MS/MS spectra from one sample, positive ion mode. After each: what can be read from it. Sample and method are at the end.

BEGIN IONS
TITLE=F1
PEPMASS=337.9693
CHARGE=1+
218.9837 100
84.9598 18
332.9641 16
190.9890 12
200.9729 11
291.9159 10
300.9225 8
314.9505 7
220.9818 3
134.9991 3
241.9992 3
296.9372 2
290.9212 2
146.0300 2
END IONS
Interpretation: Likely inorganic or metal-containing ion. Eluted at 35 s.

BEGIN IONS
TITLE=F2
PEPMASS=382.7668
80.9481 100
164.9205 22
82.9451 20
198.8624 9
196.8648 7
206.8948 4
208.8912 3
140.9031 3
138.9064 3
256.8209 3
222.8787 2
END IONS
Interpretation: Likely inorganic or metal-containing ion. Eluted at 40 s.

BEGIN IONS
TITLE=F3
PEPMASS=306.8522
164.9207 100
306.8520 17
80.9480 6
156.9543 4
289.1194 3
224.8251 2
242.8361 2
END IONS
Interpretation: Likely inorganic or metal-containing ion. Eluted at 45 s.

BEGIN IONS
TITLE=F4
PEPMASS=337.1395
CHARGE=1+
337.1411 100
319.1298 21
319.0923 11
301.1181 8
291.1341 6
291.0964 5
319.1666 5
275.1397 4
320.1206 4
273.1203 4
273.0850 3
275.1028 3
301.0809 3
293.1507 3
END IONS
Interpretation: Precursor loses H2O to 319.1298, 2 H2O to 301.1181, CO2 to 293.1507, CH2O2 to 291.1341. Assigned ions: 319.1298 C16H19N2O5+, 301.1181 C16H17N2O4+. C16H21N2O6+; most likely C16H20N2O6 as [M+H]+. No structure assigned. Eluted at 80 s.

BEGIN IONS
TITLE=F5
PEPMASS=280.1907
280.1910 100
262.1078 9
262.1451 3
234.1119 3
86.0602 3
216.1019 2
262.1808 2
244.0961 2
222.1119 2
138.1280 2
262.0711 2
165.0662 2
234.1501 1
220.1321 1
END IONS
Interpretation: Precursor loses H2O to 262.1808, C2H6O to 234.1501. Ion formula probably C16H26NO3+. A better scan would help confirm this. Eluted at 163 s.

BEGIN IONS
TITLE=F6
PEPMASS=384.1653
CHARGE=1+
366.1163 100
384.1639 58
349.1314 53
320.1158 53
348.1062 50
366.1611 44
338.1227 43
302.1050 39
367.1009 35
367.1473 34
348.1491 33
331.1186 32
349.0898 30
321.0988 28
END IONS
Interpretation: Precursor loses C2H6O to 338.1227. No formula scored well. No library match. Eluted at 172 s.

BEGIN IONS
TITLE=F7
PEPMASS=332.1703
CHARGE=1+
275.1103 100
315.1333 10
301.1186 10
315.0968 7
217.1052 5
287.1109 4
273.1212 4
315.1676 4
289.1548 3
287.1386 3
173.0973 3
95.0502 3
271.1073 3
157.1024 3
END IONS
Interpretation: Ion formula C15H26NO7+; adduct and structure open. A better scan would help confirm this. Eluted at 183 s.

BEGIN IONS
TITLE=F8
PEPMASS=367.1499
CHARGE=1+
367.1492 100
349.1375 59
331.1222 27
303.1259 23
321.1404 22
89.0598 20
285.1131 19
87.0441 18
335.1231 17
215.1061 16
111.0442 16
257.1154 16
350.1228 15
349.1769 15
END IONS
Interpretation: Precursor loses NH3 to 350.1228, CH4O to 335.1231. Ion formula probably C17H23N2O7+. This spectrum alone may not be enough to confirm it. Eluted at 190 s.

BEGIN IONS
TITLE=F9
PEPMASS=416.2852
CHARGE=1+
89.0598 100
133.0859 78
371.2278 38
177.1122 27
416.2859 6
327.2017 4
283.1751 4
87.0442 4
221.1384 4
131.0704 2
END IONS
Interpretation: Precursor loses C2H7N to 371.2278. C18H42NO9+; most likely C18H38O9 as [M+NH4]+. No structure assigned. Likely class: Organooxygen compounds. Eluted at 215 s.
Chance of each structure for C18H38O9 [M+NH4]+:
3,6,9,12,15,18,21,24-octaoxahexacosan-1-ol, CCOCCOCCOCCOCCOCCOCCOCCOCCO: 0.41
not listed: 0.59

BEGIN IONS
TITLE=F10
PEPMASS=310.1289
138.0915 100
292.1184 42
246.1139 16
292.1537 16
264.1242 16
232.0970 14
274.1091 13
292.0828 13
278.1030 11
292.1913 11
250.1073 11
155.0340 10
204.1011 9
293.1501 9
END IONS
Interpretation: Precursor loses H2O to 292.1184, CH4O to 278.1030, CH2O2 to 264.1242, CH2O2 + H2O to 246.1139. Peaks explained: 292.1184 C15H18NO5+, 264.1242 C14H18NO4+, 138.0915 C8H12NO+. C15H20NO6+; most likely C15H19NO6 as [M+H]+. No structure assigned. Eluted at 248 s.

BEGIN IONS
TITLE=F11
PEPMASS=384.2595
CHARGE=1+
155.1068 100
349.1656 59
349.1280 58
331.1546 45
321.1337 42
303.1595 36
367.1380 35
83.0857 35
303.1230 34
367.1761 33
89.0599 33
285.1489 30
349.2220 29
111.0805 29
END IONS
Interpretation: Precursor loses H2O + NH3 to 349.2220. Assigned ions: 155.1068 C9H15O2+, 83.0857 C6H11+. C17H38NO8+; most likely C17H34O8 as [M+NH4]+. No structure assigned. Much of the strong signal is not assigned to this ion. Eluted at 326 s.

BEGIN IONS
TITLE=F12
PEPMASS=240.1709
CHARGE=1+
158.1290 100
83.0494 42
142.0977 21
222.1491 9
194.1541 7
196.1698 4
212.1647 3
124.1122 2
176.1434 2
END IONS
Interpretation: Fragment formulas: 158.1290 C7H16N3O+, 83.0494 C5H7O+. C12H22N3O2+; most likely C12H21N3O2 as [M+H]+. No structure assigned. Eluted at 374 s.

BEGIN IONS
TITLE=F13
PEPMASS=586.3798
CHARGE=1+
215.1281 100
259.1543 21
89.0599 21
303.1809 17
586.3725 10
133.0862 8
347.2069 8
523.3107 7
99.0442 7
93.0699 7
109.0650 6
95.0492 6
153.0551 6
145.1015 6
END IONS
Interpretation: Assigned ions: 259.1543 C13H23O5+, 215.1281 C11H19O4+. C27H56NO12+; most likely C27H52O12 as [M+NH4]+. No structure assigned. Eluted at 403 s.

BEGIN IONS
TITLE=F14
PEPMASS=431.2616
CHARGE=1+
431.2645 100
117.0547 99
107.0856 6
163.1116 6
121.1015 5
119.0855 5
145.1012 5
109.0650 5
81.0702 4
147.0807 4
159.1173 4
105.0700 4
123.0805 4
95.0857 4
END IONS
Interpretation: Small ions: 163.1116 C11H15O+, 117.0547 C5H9O3+, 107.0856 C8H11+. Ranked ion formulas (unconfirmed): C26H39O3S+ 0.36; C20H40NaO8+ 0.15. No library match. Eluted at 446 s.

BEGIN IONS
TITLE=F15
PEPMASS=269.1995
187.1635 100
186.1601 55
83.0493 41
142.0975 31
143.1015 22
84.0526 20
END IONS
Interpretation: No formula scored well. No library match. Eluted at 480 s.

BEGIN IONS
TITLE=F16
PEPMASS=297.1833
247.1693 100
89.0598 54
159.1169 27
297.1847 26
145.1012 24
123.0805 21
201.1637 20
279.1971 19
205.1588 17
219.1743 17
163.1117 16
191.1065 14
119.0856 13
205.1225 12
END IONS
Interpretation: Small ions: 159.1169 C12H15+, 145.1012 C11H13+, 89.0598 C4H9O2+. Commonly read as 89.0598 (polyethylene glycol unit), though other structures fit. No formula scored well. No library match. Eluted at 549 s.

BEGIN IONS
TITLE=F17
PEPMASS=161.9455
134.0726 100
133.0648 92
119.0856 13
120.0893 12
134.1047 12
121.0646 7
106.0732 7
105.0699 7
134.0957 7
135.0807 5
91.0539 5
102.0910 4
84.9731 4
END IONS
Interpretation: No formula scored well. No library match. Eluted at 557 s.

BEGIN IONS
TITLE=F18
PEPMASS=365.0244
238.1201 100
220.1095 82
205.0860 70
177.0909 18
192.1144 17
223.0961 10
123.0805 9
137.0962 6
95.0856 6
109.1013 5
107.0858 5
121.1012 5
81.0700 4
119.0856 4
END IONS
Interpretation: Small ions: 137.0962 C9H13O+, 123.0805 C8H11O+, 95.0856 C7H11+. No formula scored well. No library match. Eluted at 610 s.

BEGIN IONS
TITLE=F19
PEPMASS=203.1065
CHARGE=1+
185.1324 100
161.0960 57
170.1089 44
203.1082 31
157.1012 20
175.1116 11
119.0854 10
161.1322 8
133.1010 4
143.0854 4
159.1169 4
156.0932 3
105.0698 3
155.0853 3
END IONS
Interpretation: Precursor loses CO to 175.1116, C2H2O to 161.0960, CH2O2 to 157.1012. Main product ions: 161.0960 C11H13O+, 157.1012 C12H13+. Ion formula C13H15O2+; adduct and structure open. Eluted at 623 s.

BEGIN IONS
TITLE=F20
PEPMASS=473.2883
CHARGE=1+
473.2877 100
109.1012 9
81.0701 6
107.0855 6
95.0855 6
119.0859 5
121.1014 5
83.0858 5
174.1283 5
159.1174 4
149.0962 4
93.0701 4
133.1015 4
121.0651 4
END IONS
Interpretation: Ion formula probably C26H42NaO6+. This ion alone may not settle the call. Eluted at 649 s.

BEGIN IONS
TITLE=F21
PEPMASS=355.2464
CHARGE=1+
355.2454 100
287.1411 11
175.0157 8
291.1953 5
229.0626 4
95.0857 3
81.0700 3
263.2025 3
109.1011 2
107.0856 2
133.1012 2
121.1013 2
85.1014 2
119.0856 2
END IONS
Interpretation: Ion formula C18H36NaO5+; adduct and structure open. This ion alone may not settle the call. Eluted at 650 s.

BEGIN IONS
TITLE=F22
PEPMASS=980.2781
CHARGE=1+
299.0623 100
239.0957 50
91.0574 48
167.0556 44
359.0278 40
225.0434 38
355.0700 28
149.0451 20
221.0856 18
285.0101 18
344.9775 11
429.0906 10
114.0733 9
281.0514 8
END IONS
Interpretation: Likely siloxane background ion. Eluted at 739 s.

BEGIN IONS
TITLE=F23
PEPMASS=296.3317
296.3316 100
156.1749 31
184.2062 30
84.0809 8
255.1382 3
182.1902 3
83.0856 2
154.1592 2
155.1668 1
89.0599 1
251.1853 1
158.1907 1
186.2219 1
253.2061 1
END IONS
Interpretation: Assigned ions: 184.2062 C12H26N+, 182.1902 C12H24N+, 156.1749 C10H22N+, 154.1592 C10H20N+, 84.0809 C5H10N+, 83.0856 C6H11+. C20H42N+; most likely C20H42N as [M]+. No structure assigned. Eluted at 747 s.

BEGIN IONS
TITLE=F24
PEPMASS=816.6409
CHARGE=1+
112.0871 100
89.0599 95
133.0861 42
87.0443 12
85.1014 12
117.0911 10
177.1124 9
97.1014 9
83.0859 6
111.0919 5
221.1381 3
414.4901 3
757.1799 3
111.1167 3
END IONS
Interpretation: Peaks explained: 133.0861 C6H13O3+, 89.0599 C4H9O2+. C42H90NO13+; most likely C42H86O13 as [M+NH4]+. No structure assigned. Likely class: Organooxygen compounds. Eluted at 752 s.
Chance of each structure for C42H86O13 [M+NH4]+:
CCCCCCCCCCCCCCCCCCOCCOCCOCCOCCOCCOCCOCCOCCOCCOCCOCCOCCO: 0.48
CCCCCCCCC(CCCCCCCC)COCCOCCOCCOCCOCCOCCOCCOCCOCCOCCOCCOCCO: 0.03
not listed: 0.49

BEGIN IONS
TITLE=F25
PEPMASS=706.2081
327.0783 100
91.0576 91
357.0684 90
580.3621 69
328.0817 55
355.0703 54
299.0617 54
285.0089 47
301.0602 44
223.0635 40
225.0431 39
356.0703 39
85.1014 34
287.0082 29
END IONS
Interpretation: Small ions: 85.1014 C6H13+. No formula scored well. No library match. Eluted at 772 s.

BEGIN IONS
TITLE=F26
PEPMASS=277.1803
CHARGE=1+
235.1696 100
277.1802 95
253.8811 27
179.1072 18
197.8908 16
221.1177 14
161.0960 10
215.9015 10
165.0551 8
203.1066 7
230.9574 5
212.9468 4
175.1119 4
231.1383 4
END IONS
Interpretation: Precursor loses C2H2O to 235.1696, C4H8 to 221.1177. Assigned ions: 235.1696 C15H23O2+, 179.1072 C11H15O2+. C17H25O3+; most likely C17H24O3 as [M+H]+. No structure assigned. Eluted at 813 s.

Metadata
Source given for the study: environmental samples
Mass spectrometer: Q Exactive
Study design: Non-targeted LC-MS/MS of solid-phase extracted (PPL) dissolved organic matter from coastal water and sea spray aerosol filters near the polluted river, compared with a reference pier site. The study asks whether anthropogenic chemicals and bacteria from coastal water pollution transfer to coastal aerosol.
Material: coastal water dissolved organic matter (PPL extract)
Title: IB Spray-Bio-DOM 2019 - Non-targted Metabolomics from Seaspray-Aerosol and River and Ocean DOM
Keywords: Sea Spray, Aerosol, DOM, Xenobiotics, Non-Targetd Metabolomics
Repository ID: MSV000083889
